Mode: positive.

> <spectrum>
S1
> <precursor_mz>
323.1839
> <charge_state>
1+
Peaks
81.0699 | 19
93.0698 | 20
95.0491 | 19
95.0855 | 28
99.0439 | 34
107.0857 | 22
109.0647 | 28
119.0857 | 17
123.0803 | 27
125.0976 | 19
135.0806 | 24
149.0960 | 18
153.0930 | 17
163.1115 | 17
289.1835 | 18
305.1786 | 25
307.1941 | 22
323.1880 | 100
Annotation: Ion formula probably C18H27O5+. A better scan would help confirm this. (p = 0.74). RT = 3.6 min.
Peak assignments: m/z 323.1880 C18H27O5+ precursor; m/z 163.1115 C11H15O+; m/z 149.0960 C10H13O+; m/z 119.0857 C9H11+; m/z 109.0647 C7H9O+; m/z 107.0857 C8H11+; m/z 99.0439 C5H7O2+; m/z 95.0855 C7H11+; m/z 95.0491 C6H7O+; m/z 93.0698 C7H9+; m/z 81.0699 C6H9+

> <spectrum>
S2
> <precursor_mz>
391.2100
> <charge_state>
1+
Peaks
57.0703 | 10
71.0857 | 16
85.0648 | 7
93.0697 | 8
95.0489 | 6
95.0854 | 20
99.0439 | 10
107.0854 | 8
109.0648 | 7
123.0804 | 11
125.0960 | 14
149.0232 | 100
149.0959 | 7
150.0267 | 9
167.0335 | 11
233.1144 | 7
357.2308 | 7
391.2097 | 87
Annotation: Ion formula probably C20H32NaO6+. (p = 0.67). RT = 3.6 min.
Peak assignments: m/z 391.2097 C20H32NaO6+ precursor; m/z 233.1144 C12H18NaO3+; m/z 167.0335 C8H7O4+; m/z 149.0959 C10H13O+; m/z 149.0232 C8H5O3+; m/z 109.0648 C7H9O+; m/z 107.0854 C8H11+; m/z 99.0439 C5H7O2+; m/z 95.0854 C7H11+; m/z 95.0489 C6H7O+; m/z 93.0697 C7H9+; m/z 85.0648 C5H9O+; m/z 71.0857 C5H11+; m/z 57.0703 C4H9+

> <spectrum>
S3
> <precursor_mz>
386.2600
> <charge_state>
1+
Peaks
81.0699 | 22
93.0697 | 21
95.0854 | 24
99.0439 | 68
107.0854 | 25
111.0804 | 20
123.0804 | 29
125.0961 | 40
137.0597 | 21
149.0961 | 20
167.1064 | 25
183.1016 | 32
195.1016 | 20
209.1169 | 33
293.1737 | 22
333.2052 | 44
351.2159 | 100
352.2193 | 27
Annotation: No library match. No confident formula. Small ions: 107.0854 C8H11+, 95.0854 C7H11+, 93.0697 C7H9+, 81.0699 C6H9+. RT = 3.6 min

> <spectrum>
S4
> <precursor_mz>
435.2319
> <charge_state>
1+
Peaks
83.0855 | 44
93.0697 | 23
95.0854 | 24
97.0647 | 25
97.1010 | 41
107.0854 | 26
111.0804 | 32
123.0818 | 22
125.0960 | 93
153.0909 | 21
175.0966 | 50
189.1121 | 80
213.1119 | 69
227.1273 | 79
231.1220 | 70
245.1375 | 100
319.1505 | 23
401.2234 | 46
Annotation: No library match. Candidate ion formulas, none certain: C19H35N2O9+ 0.09; C23H35N2O4S+ 0.08. Small ions: 107.0854 C8H11+, 97.1010 C7H13+, 95.0854 C7H11+, 93.0697 C7H9+, 83.0855 C6H11+. RT = 3.6 min

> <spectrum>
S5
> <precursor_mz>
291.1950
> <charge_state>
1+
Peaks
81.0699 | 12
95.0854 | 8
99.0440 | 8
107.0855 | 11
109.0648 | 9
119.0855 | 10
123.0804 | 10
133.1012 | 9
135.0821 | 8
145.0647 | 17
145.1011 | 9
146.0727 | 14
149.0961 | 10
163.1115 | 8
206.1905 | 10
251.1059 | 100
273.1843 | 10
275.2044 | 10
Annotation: The ion is C18H27O3+. Some main peaks are unassigned, so the spectrum may be mixed. RT = 3.6 min

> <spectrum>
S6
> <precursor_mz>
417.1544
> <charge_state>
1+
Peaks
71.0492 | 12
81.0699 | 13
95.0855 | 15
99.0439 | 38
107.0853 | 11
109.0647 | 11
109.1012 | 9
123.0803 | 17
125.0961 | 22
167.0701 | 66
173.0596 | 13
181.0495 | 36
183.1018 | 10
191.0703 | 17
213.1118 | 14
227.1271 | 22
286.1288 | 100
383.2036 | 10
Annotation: Ion formula probably C22H25O8+. (p = 0.56). RT = 3.6 min.
Peak assignments: m/z 227.1271 C12H19O4+; m/z 213.1118 C11H17O4+; m/z 191.0703 C11H11O3+; m/z 183.1018 C10H15O3+; m/z 181.0495 C9H9O4+; m/z 173.0596 C11H9O2+; m/z 167.0701 C9H11O3+; m/z 109.1012 C8H13+; m/z 109.0647 C7H9O+; m/z 107.0853 C8H11+; m/z 99.0439 C5H7O2+; m/z 95.0855 C7H11+; m/z 81.0699 C6H9+; m/z 71.0492 C4H7O+

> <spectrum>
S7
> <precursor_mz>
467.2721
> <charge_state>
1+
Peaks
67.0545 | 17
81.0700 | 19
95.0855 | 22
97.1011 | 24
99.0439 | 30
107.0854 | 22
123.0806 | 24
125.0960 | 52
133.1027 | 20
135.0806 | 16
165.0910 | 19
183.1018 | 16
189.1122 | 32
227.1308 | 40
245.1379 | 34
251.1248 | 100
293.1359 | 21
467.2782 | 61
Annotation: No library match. No confident formula. Small ions: 107.0854 C8H11+, 97.1011 C7H13+, 95.0855 C7H11+, 81.0700 C6H9+, 67.0545 C5H7+. RT = 3.6 min

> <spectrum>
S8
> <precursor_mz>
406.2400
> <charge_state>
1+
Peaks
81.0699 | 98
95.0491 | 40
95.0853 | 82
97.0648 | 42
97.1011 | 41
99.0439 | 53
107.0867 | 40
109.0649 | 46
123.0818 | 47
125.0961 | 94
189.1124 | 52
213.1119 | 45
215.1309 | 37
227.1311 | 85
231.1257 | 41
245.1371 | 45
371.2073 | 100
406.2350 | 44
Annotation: Ion formula probably C19H36NO8+. (p = 0.51). RT = 3.6 min.
Peak assignments: m/z 371.2073 C19H31O7+ (loss of H2O + NH3); m/z 245.1371 C12H21O5+; m/z 213.1119 C11H17O4+; m/z 189.1124 C9H17O4+; m/z 109.0649 C7H9O+; m/z 107.0867 C8H11+; m/z 99.0439 C5H7O2+; m/z 97.1011 C7H13+; m/z 97.0648 C6H9O+; m/z 95.0853 C7H11+; m/z 95.0491 C6H7O+; m/z 81.0699 C6H9+

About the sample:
Sample origin: Homo sapiens
Acquired on: Q Exactive
Preparation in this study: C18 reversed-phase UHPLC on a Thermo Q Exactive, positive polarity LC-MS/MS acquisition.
Material: feces
Method: C18 RP-UHPLC, positive mode, Q Exactive
Study: ONR HumanStudy
